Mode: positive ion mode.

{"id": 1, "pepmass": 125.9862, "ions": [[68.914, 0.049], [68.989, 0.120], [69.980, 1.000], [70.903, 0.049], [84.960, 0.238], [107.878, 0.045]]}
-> Reads as inorganic or metal-containing ion.

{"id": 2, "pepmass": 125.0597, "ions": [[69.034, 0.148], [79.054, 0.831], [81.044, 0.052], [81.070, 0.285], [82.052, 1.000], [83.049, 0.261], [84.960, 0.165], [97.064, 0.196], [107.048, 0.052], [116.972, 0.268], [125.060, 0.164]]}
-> Likely formula C7H8O2 ([M+H]+, ion C7H9O2+).
Chance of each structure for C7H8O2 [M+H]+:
- 2-Acetyl-5-methylfuran, CC(=O)c1ccc(C)o1: 0.41
- none of these: 0.59
Peak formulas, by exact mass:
- 69.034 C4H5O+ (C3H4O lost)
- 79.054 C6H7+ (CH2O2 lost)
- 81.070 C6H9+ (CO2 lost)
- 83.049 C5H7O+ (C2H2O lost)
- 97.064 C6H9O+ (CO lost)
- 107.048 C7H7O+ (H2O lost)
- 125.060 C7H9O2+ (precursor)

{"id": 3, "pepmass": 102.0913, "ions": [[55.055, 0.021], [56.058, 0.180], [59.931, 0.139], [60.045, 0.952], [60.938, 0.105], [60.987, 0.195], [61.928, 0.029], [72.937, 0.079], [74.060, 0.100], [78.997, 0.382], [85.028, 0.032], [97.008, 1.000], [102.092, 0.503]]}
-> Best ion formula, uncertain: C5H12NO+. This spectrum alone may not be enough to confirm it. Much of the strong signal is not assigned to this ion.

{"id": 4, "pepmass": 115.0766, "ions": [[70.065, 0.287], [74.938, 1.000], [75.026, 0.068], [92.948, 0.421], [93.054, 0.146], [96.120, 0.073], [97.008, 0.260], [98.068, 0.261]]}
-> Not annotated.

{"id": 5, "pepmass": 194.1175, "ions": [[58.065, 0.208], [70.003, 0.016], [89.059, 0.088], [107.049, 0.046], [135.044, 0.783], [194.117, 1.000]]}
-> Tentatively (4-carboxyphenyl)methyl-trimethylazanium, C[N+](C)(C)Cc1ccc(C(=O)O)cc1 (C11H16NO2, [M]+).
Chance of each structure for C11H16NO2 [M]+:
- (4-carboxyphenyl)methyl-trimethylazanium, C[N+](C)(C)Cc1ccc(C(=O)O)cc1: 0.58
- (3-carboxyphenyl)methyl-trimethylazanium, C[N+](C)(C)Cc1cccc(C(=O)O)c1: 0.06
- none of these: 0.36
Peak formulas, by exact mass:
- 58.065 C3H8N+
- 107.049 C7H7O+ (C4H9NO lost)
- 135.044 C8H7O2+ (C3H9N lost)
- 194.117 C11H16NO2+ (precursor)

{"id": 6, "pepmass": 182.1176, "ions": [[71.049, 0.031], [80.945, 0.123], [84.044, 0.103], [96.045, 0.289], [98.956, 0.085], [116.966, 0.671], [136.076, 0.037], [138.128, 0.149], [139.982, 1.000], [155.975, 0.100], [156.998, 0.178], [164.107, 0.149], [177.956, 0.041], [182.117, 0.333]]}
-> Best ion formula, uncertain: C10H16NO2+. Much of the strong signal is not assigned to this ion.

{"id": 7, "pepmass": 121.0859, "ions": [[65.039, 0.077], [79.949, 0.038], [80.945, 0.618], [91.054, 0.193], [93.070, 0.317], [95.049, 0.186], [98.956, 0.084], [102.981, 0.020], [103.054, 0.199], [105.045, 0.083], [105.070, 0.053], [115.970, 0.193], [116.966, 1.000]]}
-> Unknown.

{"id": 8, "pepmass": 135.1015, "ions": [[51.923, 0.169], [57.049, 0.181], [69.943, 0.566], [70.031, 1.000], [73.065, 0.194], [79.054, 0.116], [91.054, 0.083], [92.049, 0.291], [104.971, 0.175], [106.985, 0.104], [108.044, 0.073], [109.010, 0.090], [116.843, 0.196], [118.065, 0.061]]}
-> Likely formula C6H14O3 ([M+H]+, ion C6H15O3+). Much of the strong signal is not assigned to this ion.

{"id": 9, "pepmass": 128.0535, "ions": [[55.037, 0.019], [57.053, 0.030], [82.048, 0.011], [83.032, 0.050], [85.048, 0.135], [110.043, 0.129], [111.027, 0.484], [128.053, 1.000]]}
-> Precursor loses NH3 to 111.027, H2O to 110.043, HNCO to 85.048, CH3NO to 83.032.

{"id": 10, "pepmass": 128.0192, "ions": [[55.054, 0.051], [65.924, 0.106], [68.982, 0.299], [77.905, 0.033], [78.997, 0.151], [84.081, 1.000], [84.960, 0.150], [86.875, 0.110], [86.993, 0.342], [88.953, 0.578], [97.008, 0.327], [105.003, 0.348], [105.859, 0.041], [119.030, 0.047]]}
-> No annotation.

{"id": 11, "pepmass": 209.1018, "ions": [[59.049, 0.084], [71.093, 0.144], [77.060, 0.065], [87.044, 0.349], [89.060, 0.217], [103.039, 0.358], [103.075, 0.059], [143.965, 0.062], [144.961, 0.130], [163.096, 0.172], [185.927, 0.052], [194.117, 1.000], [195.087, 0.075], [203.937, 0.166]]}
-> Best ion formula, uncertain: C8H17O6+. Much of the strong signal is not assigned to this ion.

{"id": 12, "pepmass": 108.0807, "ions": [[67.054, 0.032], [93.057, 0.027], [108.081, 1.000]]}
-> Composition C7H10N+; not identified further.
Peak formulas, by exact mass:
- 67.054 C5H7+ (C2H3N lost)
- 93.057 C6H7N+•
- 108.081 C7H10N+ (precursor)

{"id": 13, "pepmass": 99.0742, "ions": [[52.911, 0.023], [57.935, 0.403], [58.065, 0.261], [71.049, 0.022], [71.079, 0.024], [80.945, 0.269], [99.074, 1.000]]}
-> No annotation.

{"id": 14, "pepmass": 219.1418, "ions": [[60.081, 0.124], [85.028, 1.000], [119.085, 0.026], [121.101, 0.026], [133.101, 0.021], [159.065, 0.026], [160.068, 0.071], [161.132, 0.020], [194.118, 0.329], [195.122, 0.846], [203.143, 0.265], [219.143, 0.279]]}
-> Small ions: 60.081 C3H10N+.

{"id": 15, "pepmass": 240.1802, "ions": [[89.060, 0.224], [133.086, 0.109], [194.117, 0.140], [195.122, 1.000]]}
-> Best ion formula, uncertain: C10H26NO5+.
Chance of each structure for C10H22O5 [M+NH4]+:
- 3,6,9,12-Tetraoxatetradecan-1-ol, CCOCCOCCOCCOCCO: 0.40
- none of these: 0.60
Peak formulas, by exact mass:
- 89.060 C4H9O2+
- 195.122 C8H19O5+ (C2H7N lost)

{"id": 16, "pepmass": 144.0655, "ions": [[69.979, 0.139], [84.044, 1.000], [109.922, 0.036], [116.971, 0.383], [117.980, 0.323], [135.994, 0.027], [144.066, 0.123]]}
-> Precursor loses C2H4O2 to 84.044. Small ions: 84.044 C4H6NO+.

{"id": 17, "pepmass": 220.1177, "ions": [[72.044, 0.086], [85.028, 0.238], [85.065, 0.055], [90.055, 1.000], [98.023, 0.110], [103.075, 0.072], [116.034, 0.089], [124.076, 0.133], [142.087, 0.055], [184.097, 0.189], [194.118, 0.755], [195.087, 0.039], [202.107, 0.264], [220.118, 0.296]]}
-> [M+H]+ of C9H17NO5, probably pantothenic acid, CC(C)(CO)C(O)C(=O)NCCC(=O)O.
Chance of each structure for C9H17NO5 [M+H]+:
- pantothenic acid, CC(C)(CO)C(O)C(=O)NCCC(=O)O: 0.82
- none of these: 0.18
Peak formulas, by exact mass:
- 72.044 C3H6NO+
- 85.028 C4H5O2+
- 85.065 C5H9O+
- 90.055 C3H8NO2+
- 98.023 C4H4NO2+
- 103.075 C5H11O2+ (piece *C(O)C(C)(C)CO)
- 116.034 C4H6NO3+ (piece *C(=O)NCCC(=O)O)
- 124.076 C7H10NO+ (C2H8O4 lost)
- 142.087 C7H12NO2+ (C2H6O3 lost)
- 184.097 C9H14NO3+ (2 H2O lost)
- 202.107 C9H16NO4+ (H2O lost)
- 220.118 C9H18NO5+ (precursor)

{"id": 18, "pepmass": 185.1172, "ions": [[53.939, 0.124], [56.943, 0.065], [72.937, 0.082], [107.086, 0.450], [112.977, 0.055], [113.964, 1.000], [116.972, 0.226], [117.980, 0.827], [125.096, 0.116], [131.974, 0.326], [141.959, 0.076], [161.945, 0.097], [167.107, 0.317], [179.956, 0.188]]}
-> Likely formula C10H16O3 ([M+H]+, ion C10H17O3+). Much of the strong signal is not assigned to this ion.

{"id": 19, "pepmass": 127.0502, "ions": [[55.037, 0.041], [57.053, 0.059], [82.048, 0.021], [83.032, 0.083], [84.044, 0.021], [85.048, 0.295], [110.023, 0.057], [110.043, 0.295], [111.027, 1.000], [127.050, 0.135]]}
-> Best ion formula, uncertain: C5H7N2O2+. This spectrum alone may not be enough to confirm it. Much of the strong signal is not assigned to this ion.

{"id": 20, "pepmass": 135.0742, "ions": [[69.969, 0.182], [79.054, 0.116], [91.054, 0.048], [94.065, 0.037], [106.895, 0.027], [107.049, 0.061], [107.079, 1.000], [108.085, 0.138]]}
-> Precursor loses CO to 107.079.

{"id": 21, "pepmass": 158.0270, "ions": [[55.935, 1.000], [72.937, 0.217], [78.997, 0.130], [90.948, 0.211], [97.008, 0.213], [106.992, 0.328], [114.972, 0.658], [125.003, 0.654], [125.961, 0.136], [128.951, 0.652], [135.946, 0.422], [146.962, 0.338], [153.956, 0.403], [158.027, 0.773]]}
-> Reads as inorganic or metal-containing ion.

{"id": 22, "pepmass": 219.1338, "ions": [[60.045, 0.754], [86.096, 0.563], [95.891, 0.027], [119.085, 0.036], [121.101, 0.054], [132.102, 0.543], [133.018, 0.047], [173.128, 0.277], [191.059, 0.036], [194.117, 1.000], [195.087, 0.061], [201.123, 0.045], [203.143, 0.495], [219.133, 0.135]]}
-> Composition C9H19N2O4+; not identified further. Class: Carboxylic acids and derivatives.
Peak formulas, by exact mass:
- 60.045 C2H6NO+
- 86.096 C5H12N+
- 132.102 C6H14NO2+ (C3H5NO2 lost)
- 173.128 C8H17N2O2+ (CH2O2 lost)
- 201.123 C9H17N2O3+ (H2O lost)
- 219.133 C9H19N2O4+ (precursor)

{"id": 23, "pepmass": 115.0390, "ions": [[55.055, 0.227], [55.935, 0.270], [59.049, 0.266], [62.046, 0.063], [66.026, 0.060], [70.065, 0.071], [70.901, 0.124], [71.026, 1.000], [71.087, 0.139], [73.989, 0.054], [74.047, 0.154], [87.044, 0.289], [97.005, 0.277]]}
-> Likely formula C5H6O3 ([M+H]+, ion C5H7O3+).

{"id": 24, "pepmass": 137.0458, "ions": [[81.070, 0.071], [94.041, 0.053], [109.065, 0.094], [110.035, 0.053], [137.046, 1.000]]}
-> Likely formula C5H4N4O ([M+H]+, ion C5H5N4O+).

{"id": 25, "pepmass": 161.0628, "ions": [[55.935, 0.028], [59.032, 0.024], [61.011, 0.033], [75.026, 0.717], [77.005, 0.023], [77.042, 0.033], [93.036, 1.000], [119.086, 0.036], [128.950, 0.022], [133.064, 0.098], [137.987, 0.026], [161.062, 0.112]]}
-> Candidate ion formulas, none certain: C7H13O2S+ (65% of fragment height). Under C7H13O2S+: fragment formulas: 93.036 C3H9OS+, 75.026 C3H7S+.

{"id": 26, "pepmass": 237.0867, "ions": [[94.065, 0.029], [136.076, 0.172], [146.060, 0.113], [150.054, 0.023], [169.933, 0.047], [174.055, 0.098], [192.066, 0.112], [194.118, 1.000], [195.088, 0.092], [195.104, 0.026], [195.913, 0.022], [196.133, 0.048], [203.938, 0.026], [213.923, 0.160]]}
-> Best ion formula, uncertain: C11H13N2O4+. Much of the strong signal is not assigned to this ion.

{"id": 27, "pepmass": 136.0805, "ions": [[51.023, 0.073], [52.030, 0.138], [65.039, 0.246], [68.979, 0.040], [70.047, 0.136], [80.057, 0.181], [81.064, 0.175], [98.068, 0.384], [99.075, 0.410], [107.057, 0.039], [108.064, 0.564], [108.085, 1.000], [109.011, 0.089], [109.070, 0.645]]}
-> Precursor loses HCN to 109.070, CO to 108.085.

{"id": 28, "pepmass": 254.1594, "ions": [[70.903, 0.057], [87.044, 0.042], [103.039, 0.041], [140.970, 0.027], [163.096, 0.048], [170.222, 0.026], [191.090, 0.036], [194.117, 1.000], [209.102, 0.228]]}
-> Best ion formula, uncertain: C10H24NO6+. This spectrum alone may not be enough to confirm it. Much of the strong signal is not assigned to this ion.

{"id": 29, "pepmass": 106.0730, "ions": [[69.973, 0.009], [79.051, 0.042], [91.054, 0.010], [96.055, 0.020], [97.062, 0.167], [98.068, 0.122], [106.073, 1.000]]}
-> No annotation.
